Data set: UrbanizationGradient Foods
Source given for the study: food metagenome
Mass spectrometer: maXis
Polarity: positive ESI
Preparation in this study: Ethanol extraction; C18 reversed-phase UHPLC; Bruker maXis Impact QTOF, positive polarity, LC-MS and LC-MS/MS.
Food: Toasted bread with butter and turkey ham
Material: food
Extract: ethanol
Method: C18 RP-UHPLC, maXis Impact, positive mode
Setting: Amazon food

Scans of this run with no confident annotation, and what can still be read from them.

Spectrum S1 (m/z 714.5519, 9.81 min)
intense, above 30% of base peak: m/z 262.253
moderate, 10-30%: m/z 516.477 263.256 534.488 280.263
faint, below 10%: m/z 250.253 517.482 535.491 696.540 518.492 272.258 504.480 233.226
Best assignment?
A weak lead: HexCer 34:2;O3, C40H75NO9, [M+H]+. Confidence 0.53.
Fragment ions: 233.226 C17H29+ | 250.253 C17H32N+ | 262.253 C18H32N+ | 272.258 C16H34NO2+ | 280.263 C18H34NO+ | 516.477 C34H62NO2+ | 518.492 C34H64NO2+ | 534.488 C34H64NO3+ | 696.540 C40H74NO8+ (H2O lost)

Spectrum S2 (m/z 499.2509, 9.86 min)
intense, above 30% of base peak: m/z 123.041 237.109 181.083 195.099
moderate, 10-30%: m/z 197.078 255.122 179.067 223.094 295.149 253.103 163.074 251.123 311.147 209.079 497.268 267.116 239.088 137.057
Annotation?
Tentative formulas, best first: C23H40NaO10+, score 0.24.

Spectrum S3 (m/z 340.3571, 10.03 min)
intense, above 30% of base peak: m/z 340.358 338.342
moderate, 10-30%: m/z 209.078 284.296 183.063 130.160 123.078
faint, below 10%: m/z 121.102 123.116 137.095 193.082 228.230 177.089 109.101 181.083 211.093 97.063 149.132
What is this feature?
Low-mass fragments fit 123.116 C9H15+, 121.102 C9H13+, 109.101 C8H13+.

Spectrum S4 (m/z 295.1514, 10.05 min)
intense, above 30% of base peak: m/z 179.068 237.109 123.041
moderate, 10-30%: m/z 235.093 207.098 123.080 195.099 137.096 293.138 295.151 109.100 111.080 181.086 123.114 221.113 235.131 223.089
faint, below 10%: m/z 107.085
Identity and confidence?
Low-mass fragments fit 137.096 C9H13O+, 111.080 C7H11O+, 109.100 C8H13+, 107.085 C8H11+.

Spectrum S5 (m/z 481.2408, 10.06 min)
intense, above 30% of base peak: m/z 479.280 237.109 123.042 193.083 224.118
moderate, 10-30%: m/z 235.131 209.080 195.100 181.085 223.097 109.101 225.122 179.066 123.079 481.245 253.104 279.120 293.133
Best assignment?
Low-mass fragments fit 109.101 C8H13+.

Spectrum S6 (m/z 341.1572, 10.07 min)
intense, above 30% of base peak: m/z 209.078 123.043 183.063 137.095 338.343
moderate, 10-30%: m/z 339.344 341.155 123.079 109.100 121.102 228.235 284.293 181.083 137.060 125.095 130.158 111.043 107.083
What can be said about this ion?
Tentative composition C15H26NaO7+. This ion alone may not settle the call. Confidence 0.66.
Fragment ions: 109.100 C8H13+ | 111.043 C6H7O2+ | 125.095 C8H13O+ | 137.060 C8H9O2+ | 137.095 C9H13O+ | 181.083 C8H14NaO3+ | 183.063 C7H12NaO4+ | 341.155 C15H26NaO7+ precursor

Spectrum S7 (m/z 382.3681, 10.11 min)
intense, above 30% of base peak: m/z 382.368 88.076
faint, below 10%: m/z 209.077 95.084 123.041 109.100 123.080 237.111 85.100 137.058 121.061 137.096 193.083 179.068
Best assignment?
Tentative composition C24H48NO2+. This scan alone may not settle the call. Confidence 0.89.
Fragment ions: 85.100 C6H13+ | 88.076 C4H10NO+ | 95.084 C7H11+ | 109.100 C8H13+ | 137.096 C9H13O+ | 382.368 C24H48NO2+ precursor
Structure candidates for C24H47NO2 [M+H]+, most likely first: 1-morpholin-4-ylicosan-1-one, CCCCCCCCCCCCCCCCCCCC(=O)N1CCOCC1: 12% | 3,7,11,15-tetramethyl-1-morpholin-4-ylhexadecan-1-one, CC(C)CCCC(C)CCCC(C)CCCC(C)CC(=O)N1CCOCC1: 9% | something else: 79%

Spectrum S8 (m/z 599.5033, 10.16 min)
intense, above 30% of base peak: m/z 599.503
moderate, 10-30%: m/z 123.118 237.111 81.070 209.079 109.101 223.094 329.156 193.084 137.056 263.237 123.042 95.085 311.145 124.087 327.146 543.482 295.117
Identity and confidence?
Tentative composition C39H67O4+.
